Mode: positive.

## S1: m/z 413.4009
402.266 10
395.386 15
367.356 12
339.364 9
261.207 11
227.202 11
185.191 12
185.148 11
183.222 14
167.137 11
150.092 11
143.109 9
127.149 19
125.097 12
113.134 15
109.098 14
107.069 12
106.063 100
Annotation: Ion formula probably C26H53O3+. RT 12.9 min.

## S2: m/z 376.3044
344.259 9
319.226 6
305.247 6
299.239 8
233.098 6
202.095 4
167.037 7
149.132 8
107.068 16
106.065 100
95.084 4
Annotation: Fragments with one fitting formula: 149.132 C11H17+, 106.065 C7H8N+. Tentative formulas, best first: C20H42NO5+, score 0.17. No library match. RT 13.0 min.

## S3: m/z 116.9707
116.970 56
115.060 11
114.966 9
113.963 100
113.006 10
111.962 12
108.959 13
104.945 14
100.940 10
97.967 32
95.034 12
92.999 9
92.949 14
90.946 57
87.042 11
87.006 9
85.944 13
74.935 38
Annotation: No formula scored well. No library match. RT 15.0 min.

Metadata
Sample origin: Mus musculus
Acquired on: maXis
This injection: strain: C57Bl/6; antibiotics: none; treatment: high-fat diet; genotype: Cd8a knockout; extract: ethanol-water (9:1); health: NASH, obesity, CD8KO; material: feces; time: 6 months; method: reverse phase C18, ESI positive, maXis Impact HD
Title: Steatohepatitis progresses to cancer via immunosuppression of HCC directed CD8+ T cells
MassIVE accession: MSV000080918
